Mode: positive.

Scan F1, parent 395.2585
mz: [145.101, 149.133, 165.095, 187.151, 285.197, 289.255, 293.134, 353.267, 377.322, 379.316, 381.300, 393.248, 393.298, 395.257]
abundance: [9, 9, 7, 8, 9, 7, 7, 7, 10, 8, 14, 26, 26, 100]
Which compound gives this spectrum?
Ion formula probably C21H40KO4+. Another ion of the same compound would help confirm this. Eluted at 571 s.

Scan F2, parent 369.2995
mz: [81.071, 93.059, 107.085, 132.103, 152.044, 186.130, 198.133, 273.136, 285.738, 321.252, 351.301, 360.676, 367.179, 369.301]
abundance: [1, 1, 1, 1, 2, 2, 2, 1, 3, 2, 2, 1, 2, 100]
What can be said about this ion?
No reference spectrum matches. No formula scored well. Small ions: 81.071 C6H9+. Eluted at 572 s.

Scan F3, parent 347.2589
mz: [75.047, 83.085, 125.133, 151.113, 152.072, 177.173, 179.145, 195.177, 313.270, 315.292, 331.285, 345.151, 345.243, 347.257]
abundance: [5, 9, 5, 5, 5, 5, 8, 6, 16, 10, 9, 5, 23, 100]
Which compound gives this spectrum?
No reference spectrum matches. No formula scored well. Mass differences fit H2S to 313.270. Small ions: 125.133 C9H17+, 83.085 C6H11+. Eluted at 572 s.

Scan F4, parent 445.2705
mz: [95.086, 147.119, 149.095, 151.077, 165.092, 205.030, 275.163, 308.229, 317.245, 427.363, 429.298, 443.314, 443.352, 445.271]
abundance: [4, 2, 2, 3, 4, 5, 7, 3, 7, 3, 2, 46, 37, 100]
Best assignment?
Ion formula probably C21H43NaO6P+. Another ion of the same compound would help confirm this. Eluted at 573 s.

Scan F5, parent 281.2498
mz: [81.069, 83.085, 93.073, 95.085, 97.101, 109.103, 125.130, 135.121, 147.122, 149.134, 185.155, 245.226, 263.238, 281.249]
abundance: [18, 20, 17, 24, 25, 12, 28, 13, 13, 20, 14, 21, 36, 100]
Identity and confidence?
Composition C18H33O2+; not identified further. Eluted at 576 s.

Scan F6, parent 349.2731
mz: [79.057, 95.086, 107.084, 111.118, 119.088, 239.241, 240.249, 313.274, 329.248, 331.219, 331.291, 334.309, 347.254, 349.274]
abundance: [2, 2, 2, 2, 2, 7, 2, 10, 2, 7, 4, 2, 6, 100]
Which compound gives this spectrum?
Ion formula probably C22H37O3+. This scan alone may not settle the call. Eluted at 577 s.

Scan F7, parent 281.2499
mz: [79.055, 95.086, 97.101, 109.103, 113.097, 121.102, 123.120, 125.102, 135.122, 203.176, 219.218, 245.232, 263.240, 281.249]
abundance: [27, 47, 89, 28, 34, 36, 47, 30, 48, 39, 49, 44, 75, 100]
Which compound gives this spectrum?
Composition C18H33O2+; not identified further. Much of the strong signal is not assigned to this ion. Eluted at 577 s.

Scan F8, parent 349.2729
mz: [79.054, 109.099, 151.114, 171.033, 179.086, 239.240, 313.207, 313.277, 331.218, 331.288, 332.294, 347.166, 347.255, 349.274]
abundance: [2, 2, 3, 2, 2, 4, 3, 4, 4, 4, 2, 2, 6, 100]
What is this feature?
Ion formula probably C22H37O3+. This scan alone may not settle the call. Eluted at 578 s.

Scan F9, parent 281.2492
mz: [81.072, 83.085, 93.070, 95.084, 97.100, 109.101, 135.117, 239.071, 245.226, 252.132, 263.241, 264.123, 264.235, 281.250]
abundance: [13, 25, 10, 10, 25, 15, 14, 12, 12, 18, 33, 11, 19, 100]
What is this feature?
Composition C18H33O2+; not identified further. Eluted at 578 s.

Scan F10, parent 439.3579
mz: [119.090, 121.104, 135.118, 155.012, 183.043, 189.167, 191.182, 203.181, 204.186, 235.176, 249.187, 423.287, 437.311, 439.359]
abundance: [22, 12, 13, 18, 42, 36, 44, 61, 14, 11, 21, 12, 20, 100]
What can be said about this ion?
Composition C30H47O2+; not identified further. This scan alone may not settle the call. Eluted at 579 s.

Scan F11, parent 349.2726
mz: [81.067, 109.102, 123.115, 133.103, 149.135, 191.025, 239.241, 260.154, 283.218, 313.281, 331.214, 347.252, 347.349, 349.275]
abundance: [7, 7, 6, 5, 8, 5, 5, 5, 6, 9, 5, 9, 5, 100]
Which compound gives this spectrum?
Composition C20H38NaO3+; not identified further. Another ion of the same compound would help confirm this. Eluted at 579 s.

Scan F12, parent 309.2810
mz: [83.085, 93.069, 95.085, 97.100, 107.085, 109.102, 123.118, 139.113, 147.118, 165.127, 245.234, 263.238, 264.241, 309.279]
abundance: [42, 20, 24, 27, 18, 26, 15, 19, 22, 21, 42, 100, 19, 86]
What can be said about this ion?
Likely the lipid FA 18:2 ethyl ester (C20H36O2, [M+H]+). Estimated probability 0.75. Eluted at 584 s.
Assigned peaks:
  m/z 83.085 C6H11+
  m/z 93.069 C7H9+
  m/z 95.085 C7H11+
  m/z 97.100 C7H13+
  m/z 107.085 C8H11+
  m/z 109.102 C8H13+
  m/z 123.118 C9H15+
  m/z 139.113 C9H15O+
  m/z 147.118 C11H15+
  m/z 165.127 C11H17O+
  m/z 263.238 C18H31O+ loss of C2H6O
  m/z 309.279 precursor

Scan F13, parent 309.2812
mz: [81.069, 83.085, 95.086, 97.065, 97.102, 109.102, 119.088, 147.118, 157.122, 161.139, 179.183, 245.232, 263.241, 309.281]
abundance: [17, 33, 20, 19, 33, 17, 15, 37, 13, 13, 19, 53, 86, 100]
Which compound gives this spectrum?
Composition C20H37O2+; not identified further. Class: Fatty Acyls. Estimated probability 0.97. Eluted at 585 s.
Assigned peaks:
  m/z 81.069 C6H9+
  m/z 83.085 C6H11+
  m/z 95.086 C7H11+
  m/z 97.065 C6H9O+
  m/z 97.102 C7H13+
  m/z 109.102 C8H13+
  m/z 147.118 C11H15+
  m/z 157.122 C9H17O2+
  m/z 309.281 precursor

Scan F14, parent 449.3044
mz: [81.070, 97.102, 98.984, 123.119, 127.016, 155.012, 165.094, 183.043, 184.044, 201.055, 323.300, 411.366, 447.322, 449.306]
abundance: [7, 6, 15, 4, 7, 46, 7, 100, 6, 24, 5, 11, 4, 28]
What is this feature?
Ion formula probably C23H46O6P+. Estimated probability 0.58. Eluted at 585 s.
Ranked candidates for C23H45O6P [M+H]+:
  CCCCCC=CCC=CCCCCCCCCOCC(O)COP(=O)(O)OCC (in silico): 10%
  CCCCCCCCC=CCCCCCCCC1OCC(COP(=O)(OC)OC)O1: 5%
  other: 85%
Assigned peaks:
  m/z 81.070 C6H9+
  m/z 97.102 C7H13+
  m/z 98.984 H4O4P+
  m/z 123.119 C9H15+
  m/z 127.016 C2H8O4P+
  m/z 449.306 precursor

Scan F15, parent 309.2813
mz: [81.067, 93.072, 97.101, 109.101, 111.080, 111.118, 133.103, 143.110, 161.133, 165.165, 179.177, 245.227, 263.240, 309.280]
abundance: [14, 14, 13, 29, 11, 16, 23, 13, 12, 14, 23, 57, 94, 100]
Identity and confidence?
Likely formula C20H36O2 ([M+H]+, ion C20H37O2+). Class: Fatty Acyls. Estimated probability 0.83. Eluted at 586 s.
Assigned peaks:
  m/z 93.072 C7H9+
  m/z 97.101 C7H13+
  m/z 109.101 C8H13+
  m/z 111.080 C7H11O+
  m/z 111.118 C8H15+
  m/z 133.103 C10H13+
  m/z 161.133 C12H17+
  m/z 165.165 C12H21+
  m/z 245.227 C18H29+ loss of C2H8O2
  m/z 263.240 C18H31O+ loss of C2H6O
  m/z 309.280 precursor

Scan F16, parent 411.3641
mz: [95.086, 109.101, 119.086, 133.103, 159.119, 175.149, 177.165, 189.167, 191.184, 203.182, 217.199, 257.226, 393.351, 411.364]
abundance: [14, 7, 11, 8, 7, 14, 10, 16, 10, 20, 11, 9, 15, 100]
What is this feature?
Likely formula C29H46O ([M+H]+, ion C29H47O+). Class: Prenol lipids. Estimated probability 0.83. Eluted at 586 s.
Ranked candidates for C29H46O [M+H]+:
  CC1(C)CCC2CCC3(C)C(=CCC4C5(C)CCC(=O)C(C)(C)C5CCC43C)C2C1: 29%
  CC1CCC2(C)CCC3(C)C(=CCC4C5(C)CCC(=O)C(C)C5CCC43C)C2C1C: 3%
  other: 68%
Assigned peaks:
  m/z 95.086 C7H11+
  m/z 109.101 C8H13+
  m/z 119.086 C9H11+
  m/z 133.103 C10H13+
  m/z 159.119 C12H15+
  m/z 175.149 C13H19+
  m/z 177.165 C13H21+
  m/z 203.182 C15H23+
  m/z 257.226 C19H29+
  m/z 393.351 C29H45+ loss of H2O
  m/z 411.364 precursor

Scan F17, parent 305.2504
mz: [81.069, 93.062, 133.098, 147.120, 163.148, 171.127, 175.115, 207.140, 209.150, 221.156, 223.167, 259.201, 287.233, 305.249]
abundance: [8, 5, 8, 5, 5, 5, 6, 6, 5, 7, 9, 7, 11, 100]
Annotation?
Composition C20H33O2+; not identified further. This scan alone may not settle the call. Eluted at 586 s.

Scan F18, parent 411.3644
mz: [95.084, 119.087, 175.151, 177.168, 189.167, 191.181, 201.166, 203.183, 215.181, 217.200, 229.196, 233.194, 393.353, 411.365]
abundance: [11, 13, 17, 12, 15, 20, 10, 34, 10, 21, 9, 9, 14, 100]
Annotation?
Ion formula probably C29H47O+. Eluted at 587 s.

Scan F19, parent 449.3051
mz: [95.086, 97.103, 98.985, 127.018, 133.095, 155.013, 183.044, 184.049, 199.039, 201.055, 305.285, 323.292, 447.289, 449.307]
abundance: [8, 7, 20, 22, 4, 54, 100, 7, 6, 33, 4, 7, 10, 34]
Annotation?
Ion formula probably C23H46O6P+. Eluted at 587 s.

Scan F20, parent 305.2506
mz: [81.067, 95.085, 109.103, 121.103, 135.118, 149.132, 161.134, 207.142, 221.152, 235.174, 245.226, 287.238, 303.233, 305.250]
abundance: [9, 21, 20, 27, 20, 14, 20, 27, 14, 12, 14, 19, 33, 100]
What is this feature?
Ion formula probably C20H33O2+. Eluted at 587 s.

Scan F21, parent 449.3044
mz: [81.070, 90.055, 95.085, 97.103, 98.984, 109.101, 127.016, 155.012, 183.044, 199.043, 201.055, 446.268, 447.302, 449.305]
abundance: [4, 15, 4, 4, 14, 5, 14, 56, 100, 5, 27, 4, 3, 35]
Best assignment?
Ion formula probably C23H46O6P+. Eluted at 588 s.

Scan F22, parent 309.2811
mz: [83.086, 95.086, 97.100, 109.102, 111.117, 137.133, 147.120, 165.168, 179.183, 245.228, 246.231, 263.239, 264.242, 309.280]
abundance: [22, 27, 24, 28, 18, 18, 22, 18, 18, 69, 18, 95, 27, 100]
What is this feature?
Likely formula C20H36O2 ([M+H]+, ion C20H37O2+). Class: Fatty Acyls. Estimated probability 0.85. Eluted at 589 s.
Assigned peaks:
  m/z 83.086 C6H11+
  m/z 95.086 C7H11+
  m/z 97.100 C7H13+
  m/z 109.102 C8H13+
  m/z 111.117 C8H15+
  m/z 137.133 C10H17+
  m/z 245.228 C18H29+ loss of C2H8O2
  m/z 263.239 C18H31O+ loss of C2H6O
  m/z 309.280 precursor

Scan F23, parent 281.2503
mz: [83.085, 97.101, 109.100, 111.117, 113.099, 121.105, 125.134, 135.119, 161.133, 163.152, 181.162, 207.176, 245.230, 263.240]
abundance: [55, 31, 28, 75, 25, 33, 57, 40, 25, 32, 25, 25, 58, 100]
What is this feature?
Ion formula probably C18H33O2+. Much of the strong signal is not assigned to this ion. Eluted at 591 s.

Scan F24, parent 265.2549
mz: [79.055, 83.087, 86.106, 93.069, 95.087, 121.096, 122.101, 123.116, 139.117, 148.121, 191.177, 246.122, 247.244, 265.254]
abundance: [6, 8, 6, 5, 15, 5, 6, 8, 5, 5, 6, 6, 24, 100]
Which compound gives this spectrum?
Ion formula probably C18H33O+. May be an in-source fragment. Estimated probability 0.79. Eluted at 592 s.
Assigned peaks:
  m/z 79.055 C6H7+
  m/z 83.087 C6H11+
  m/z 93.069 C7H9+
  m/z 95.087 C7H11+
  m/z 123.116 C9H15+
  m/z 247.244 C18H31+ loss of H2O
  m/z 265.254 precursor

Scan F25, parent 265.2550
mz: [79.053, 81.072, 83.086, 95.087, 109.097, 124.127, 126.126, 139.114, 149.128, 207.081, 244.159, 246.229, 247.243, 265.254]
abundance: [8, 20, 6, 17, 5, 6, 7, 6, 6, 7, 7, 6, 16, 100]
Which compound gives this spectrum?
Ion formula probably C18H33O+. May be an in-source fragment. Eluted at 593 s.

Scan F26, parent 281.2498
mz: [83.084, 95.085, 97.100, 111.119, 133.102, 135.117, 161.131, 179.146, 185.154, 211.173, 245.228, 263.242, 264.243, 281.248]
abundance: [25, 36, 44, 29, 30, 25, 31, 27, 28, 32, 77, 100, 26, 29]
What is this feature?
Composition C18H33O2+; not identified further. Eluted at 595 s.

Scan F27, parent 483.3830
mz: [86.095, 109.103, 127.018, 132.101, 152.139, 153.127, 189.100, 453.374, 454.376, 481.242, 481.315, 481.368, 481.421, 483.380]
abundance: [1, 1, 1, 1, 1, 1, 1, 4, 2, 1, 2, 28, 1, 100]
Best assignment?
Ion formula probably C30H52NaO3+. This scan alone may not settle the call. Eluted at 595 s.

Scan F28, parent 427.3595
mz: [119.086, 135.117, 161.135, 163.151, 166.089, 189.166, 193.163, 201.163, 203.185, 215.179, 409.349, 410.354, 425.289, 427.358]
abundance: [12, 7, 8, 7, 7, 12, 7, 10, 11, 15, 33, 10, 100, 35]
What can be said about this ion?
Composition C29H47O2+; not identified further. Eluted at 595 s.

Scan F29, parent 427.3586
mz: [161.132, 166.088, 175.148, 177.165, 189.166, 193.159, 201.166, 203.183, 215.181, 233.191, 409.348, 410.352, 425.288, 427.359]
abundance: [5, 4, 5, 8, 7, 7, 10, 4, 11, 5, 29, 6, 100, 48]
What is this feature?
Composition C29H47O2+; not identified further. Eluted at 596 s.

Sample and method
Sample origin: Mus musculus
Instrument: maXis
Preparation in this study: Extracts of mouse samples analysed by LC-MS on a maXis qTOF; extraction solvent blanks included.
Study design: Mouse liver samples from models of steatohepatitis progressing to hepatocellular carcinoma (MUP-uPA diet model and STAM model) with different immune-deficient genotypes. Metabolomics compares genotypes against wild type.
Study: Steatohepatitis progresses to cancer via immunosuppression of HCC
